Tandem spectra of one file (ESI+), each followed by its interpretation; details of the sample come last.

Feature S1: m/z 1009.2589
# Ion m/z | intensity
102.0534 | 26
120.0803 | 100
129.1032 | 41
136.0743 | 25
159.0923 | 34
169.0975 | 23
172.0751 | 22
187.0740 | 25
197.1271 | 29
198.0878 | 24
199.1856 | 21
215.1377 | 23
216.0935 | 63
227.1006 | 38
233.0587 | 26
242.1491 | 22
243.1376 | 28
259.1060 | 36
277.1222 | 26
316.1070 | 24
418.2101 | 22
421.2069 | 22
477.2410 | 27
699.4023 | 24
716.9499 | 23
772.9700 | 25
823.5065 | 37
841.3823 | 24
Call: Fragments with one fitting formula: 129.1032 C6H13N2O+, 120.0803 C8H10N+, 102.0534 C4H8NO2+. Commonly read as 120.0803 (phenylalanine immonium), though other structures fit. Retention 344 s.

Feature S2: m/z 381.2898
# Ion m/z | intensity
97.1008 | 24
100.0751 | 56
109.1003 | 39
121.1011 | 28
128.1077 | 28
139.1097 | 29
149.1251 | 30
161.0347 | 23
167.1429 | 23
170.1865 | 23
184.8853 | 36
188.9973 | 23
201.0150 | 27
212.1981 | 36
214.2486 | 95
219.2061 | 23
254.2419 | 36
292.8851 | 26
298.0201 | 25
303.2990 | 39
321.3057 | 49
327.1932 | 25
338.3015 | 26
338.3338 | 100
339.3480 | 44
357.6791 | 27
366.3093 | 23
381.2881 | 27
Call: Fragments with one fitting formula: 128.1077 C7H14NO+, 121.1011 C9H13+, 97.1008 C7H13+. Retention 410 s.

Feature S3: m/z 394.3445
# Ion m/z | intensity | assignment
116.9807 | 1 | 
131.0037 | 1 | 
134.0951 | 16 | C9H12N+
139.9940 | 1 | 
149.0229 | 1 | 
151.0804 | 1 | 
155.0322 | 1 | 
155.8029 | 1 | 
161.9967 | 1 | 
163.0762 | 1 | 
174.9853 | 1 | 
181.1203 | 1 | 
187.0045 | 2 | 
189.0078 | 1 | 
190.9962 | 1 | 
211.0775 | 1 | 
231.1359 | 1 | 
272.8266 | 1 | 
277.9858 | 1 | 
282.2141 | 1 | 
293.9510 | 1 | 
322.2510 | 2 | C23H32N+ (C5H12 lost)
323.2532 | 4 | 
324.2628 | 2 | 
331.2041 | 1 | 
351.1982 | 1 | 
370.2276 | 1 | 
394.3440 | 100 | C28H44N+ (precursor)
Call: [M+H]+ of C28H43N; a weak lead is DODPA, CC(C)(C)CC(C)(C)c1ccc(Nc2ccc(C(C)(C)CC(C)(C)C)cc2)cc1 or something close to it. Retention 418 s.
Candidates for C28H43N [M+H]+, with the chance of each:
  DODPA, CC(C)(C)CC(C)(C)c1ccc(Nc2ccc(C(C)(C)CC(C)(C)C)cc2)cc1, p=0.31
  none of these, p=0.69

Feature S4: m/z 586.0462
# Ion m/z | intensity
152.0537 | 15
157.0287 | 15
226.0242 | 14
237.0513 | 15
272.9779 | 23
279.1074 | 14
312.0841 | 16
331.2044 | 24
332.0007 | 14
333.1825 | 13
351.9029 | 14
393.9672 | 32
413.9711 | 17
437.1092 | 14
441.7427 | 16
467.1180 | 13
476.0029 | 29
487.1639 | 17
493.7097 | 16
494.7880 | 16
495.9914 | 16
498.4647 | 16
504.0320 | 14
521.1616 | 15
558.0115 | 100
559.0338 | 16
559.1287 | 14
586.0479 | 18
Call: Losses from the precursor: HCN to 559.0338, C2H4 to 558.0115. Retention 548 s.

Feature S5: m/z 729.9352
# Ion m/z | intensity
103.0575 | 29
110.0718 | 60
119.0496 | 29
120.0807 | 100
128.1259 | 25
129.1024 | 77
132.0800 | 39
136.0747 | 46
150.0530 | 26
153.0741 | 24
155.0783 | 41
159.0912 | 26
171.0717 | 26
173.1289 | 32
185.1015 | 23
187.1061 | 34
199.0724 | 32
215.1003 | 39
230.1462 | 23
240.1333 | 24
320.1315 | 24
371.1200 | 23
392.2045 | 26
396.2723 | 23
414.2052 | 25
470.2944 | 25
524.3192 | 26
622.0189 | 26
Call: Fragments with one fitting formula: 120.0807 C8H10N+. Commonly read as 120.0807 (phenylalanine immonium), though other structures fit. Retention 580 s.

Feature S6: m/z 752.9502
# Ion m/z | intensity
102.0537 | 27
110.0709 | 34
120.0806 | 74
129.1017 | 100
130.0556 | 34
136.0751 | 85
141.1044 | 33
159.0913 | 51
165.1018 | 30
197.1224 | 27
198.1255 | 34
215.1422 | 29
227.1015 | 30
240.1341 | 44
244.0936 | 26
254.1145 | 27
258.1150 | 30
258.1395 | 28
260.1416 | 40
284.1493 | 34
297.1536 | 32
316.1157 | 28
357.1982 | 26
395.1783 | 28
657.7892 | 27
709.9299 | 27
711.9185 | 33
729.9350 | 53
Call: Fragments with one fitting formula: 120.0806 C8H10N+, 102.0537 C4H8NO2+. Commonly read as 120.0806 (phenylalanine immonium), though other structures fit. Retention 581 s.

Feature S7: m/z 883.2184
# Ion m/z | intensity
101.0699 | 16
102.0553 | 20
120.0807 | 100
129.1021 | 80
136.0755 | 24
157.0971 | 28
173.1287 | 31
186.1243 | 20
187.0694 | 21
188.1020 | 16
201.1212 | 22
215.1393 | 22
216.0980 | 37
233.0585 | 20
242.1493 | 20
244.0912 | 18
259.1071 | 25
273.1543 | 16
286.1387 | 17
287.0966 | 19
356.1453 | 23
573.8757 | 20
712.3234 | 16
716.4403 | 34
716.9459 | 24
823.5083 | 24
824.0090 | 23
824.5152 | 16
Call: Fragments with one fitting formula: 120.0807 C8H10N+, 102.0553 C4H8NO2+, 101.0699 C4H9N2O+. Commonly read as 120.0807 (phenylalanine immonium), though other structures fit. Retention 581 s.

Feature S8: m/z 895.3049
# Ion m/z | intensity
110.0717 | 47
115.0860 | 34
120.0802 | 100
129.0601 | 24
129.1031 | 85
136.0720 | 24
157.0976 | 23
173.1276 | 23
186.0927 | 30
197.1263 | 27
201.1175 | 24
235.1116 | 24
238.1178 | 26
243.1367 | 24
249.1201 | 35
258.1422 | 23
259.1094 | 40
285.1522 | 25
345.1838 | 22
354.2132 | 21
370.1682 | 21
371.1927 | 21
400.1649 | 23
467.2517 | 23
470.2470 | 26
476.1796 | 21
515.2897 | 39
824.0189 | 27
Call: Fragments with one fitting formula: 129.1031 C6H13N2O+, 120.0802 C8H10N+, 115.0860 C5H11N2O+. Commonly read as 120.0802 (phenylalanine immonium), though other structures fit. Retention 584 s.

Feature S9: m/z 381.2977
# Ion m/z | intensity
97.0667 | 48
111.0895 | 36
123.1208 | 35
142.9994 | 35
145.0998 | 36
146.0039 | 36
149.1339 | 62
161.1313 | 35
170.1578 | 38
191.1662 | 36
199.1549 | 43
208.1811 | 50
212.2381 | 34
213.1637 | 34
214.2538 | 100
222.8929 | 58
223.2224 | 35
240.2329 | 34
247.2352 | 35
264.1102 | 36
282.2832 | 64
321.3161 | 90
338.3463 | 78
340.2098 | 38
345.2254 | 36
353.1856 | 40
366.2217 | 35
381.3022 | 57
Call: Best ion formula, uncertain: C23H41O4+. A better scan would help confirm this. Some main peaks are unassigned, so the spectrum may be mixed. Retention 649 s.

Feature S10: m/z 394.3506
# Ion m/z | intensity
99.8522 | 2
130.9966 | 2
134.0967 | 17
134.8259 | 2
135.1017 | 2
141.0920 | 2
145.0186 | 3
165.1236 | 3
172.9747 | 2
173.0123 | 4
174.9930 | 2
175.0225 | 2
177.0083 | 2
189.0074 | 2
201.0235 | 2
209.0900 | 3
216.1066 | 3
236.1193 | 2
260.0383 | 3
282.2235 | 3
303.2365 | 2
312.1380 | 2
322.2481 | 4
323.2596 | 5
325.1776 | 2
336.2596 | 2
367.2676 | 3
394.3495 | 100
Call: Best ion formula, uncertain: C21H48NO5+. The call may need more than this one scan. Retention 657 s.

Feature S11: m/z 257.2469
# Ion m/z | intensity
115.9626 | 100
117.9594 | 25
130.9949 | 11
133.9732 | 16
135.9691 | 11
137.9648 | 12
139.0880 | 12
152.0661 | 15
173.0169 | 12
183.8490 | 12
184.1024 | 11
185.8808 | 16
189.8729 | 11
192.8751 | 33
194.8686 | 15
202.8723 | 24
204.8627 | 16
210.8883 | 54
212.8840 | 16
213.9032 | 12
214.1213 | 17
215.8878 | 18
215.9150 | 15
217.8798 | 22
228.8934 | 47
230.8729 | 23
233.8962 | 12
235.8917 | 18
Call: Best ion formula, uncertain: C16H33O2+. Some main peaks are unassigned, so the spectrum may be mixed. Retention 682 s.

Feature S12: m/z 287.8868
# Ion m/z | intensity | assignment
113.9637 | 9 | 
115.9590 | 13 | CH3NNaS2+ (C4HBrN2O lost)
120.9439 | 9 | 
141.9602 | 12 | 
143.9470 | 10 | 
146.8857 | 10 | CHBrNaS+ (C4H3N3OS lost)
156.8886 | 14 | 
162.8748 | 14 | 
163.8719 | 10 | 
172.8589 | 35 | 
175.1383 | 9 | 
178.8990 | 9 | 
179.8894 | 12 | 
183.1056 | 8 | 
188.8738 | 12 | 
190.8710 | 28 | 
191.8708 | 13 | 
196.8795 | 9 | 
200.8681 | 16 | 
201.8738 | 9 | 
207.8872 | 10 | 
208.8822 | 100 | 
226.8923 | 32 | 
238.9097 | 9 | 
248.8959 | 11 | 
253.9069 | 10 | 
264.8940 | 11 | 
265.8719 | 15 | 
Call: Best ion formula, uncertain: C5H4BrN3NaOS2+. Retention 755 s.

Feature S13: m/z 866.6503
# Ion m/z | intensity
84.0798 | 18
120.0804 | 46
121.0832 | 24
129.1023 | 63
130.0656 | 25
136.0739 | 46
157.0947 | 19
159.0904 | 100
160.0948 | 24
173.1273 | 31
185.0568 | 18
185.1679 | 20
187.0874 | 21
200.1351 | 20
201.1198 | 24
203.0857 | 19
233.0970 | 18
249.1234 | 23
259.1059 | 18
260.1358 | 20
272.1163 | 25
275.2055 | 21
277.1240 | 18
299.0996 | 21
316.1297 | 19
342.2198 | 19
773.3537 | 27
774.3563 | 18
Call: Fragments with one fitting formula: 130.0656 C9H8N+, 120.0804 C8H10N+, 84.0798 C5H10N+. Commonly read as 130.0656 (indole methylene), 120.0804 (phenylalanine immonium), 84.0798 (lysine or pipecolate immonium), though other structures fit. Retention 816 s.

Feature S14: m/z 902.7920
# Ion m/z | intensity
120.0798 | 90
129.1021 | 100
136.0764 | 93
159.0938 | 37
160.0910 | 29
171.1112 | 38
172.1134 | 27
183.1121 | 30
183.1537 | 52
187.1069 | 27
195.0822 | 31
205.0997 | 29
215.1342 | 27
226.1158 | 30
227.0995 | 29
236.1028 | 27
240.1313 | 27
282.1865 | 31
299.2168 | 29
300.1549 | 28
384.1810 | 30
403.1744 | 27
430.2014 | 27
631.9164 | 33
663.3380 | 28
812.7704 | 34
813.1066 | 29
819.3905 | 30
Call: Fragments with one fitting formula: 136.0764 C8H10NO+. Commonly read as 136.0764 (tyrosine immonium), though other structures fit. Retention 821 s.

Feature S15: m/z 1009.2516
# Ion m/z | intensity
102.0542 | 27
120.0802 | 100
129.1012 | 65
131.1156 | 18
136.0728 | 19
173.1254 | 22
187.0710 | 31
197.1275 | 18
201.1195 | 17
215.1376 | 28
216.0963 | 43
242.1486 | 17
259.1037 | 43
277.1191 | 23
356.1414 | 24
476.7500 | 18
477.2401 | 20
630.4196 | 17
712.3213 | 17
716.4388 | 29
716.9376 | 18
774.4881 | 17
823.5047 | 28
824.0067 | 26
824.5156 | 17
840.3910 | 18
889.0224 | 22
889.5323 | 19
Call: Fragments with one fitting formula: 120.0802 C8H10N+, 102.0542 C4H8NO2+. Commonly read as 120.0802 (phenylalanine immonium), though other structures fit. Retention 822 s.

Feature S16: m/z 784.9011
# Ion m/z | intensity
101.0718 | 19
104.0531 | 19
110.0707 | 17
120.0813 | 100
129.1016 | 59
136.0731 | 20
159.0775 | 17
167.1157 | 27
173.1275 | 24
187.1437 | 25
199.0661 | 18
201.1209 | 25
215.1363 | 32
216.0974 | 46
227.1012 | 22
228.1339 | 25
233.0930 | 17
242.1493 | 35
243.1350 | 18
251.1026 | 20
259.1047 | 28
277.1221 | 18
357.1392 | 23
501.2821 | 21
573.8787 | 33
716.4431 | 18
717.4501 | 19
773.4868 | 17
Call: Fragments with one fitting formula: 120.0813 C8H10N+, 101.0718 C4H9N2O+. Commonly read as 120.0813 (phenylalanine immonium), though other structures fit. Retention 823 s.

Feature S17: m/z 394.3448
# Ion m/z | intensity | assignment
116.9833 | 1 | 
119.0823 | 1 | 
125.0644 | 1 | 
134.0955 | 14 | C9H12N+
135.0990 | 3 | 
149.0229 | 1 | 
156.0070 | 1 | 
158.9705 | 2 | 
163.0717 | 2 | 
189.0112 | 3 | 
192.1147 | 1 | 
221.0764 | 1 | 
229.1645 | 1 | 
243.2000 | 1 | 
275.0879 | 1 | 
282.2336 | 2 | 
295.1598 | 1 | 
303.2278 | 2 | 
313.1710 | 1 | 
315.1652 | 1 | 
322.2534 | 3 | C23H32N+ (piece *C(C)(C)c1ccc(Nc2ccc(C(C)(C)CC(C)(C)C)cc2)cc1)
323.2603 | 5 | 
329.2403 | 1 | 
338.0229 | 1 | 
349.2357 | 2 | 
350.2339 | 1 | 
373.7753 | 1 | 
394.3451 | 100 | C28H44N+ (precursor)
Call: [M+H]+ of C28H43N, probably DODPA, CC(C)(C)CC(C)(C)c1ccc(Nc2ccc(C(C)(C)CC(C)(C)C)cc2)cc1. Class: Benzene and substituted derivatives. Retention 898 s.
Candidates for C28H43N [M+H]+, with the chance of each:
  DODPA, CC(C)(C)CC(C)(C)c1ccc(Nc2ccc(C(C)(C)CC(C)(C)C)cc2)cc1, p=0.81
  none of these, p=0.19

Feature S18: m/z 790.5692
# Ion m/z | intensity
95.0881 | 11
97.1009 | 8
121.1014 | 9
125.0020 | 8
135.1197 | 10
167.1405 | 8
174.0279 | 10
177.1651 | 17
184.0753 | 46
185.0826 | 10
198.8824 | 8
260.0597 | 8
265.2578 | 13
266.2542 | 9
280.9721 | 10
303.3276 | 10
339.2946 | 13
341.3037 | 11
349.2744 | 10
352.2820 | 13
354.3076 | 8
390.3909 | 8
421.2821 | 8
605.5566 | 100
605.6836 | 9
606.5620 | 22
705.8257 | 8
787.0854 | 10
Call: Fragments with one fitting formula: 121.1014 C9H13+, 97.1009 C7H13+. Retention 906 s.

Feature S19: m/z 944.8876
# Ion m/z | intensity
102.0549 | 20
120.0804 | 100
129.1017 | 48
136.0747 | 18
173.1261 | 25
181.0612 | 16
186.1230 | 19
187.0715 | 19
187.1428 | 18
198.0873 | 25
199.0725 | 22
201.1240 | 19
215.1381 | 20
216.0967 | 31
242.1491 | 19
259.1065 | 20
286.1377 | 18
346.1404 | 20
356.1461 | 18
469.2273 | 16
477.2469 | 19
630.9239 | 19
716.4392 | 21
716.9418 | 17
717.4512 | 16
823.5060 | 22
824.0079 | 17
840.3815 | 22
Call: Fragments with one fitting formula: 120.0804 C8H10N+, 102.0549 C4H8NO2+. Commonly read as 120.0804 (phenylalanine immonium), though other structures fit. Retention 1062 s.

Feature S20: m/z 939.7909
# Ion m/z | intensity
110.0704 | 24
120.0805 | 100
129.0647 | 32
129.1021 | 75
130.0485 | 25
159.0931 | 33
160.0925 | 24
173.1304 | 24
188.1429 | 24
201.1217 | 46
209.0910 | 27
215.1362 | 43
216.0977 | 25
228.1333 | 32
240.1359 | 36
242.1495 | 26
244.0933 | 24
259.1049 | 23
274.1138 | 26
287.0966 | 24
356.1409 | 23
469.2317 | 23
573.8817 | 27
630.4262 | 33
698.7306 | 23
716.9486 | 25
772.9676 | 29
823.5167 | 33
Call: Fragments with one fitting formula: 120.0805 C8H10N+. Commonly read as 120.0805 (phenylalanine immonium), though other structures fit. Retention 1064 s.

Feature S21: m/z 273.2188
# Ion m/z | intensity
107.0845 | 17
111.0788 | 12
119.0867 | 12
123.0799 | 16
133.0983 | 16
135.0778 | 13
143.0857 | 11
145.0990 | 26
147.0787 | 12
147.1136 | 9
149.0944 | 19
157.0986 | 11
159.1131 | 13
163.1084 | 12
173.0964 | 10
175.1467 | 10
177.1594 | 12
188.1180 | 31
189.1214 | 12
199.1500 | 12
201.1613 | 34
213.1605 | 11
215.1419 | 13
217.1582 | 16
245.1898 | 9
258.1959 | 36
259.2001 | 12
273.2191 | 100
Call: Best ion formula, uncertain: C19H29O+. A better scan would help confirm this. Retention 1124 s.

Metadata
Mass spectrometer: maXis
Run type: blank
Method: aqueous extract, maXis
Project: Human dataset
Accession: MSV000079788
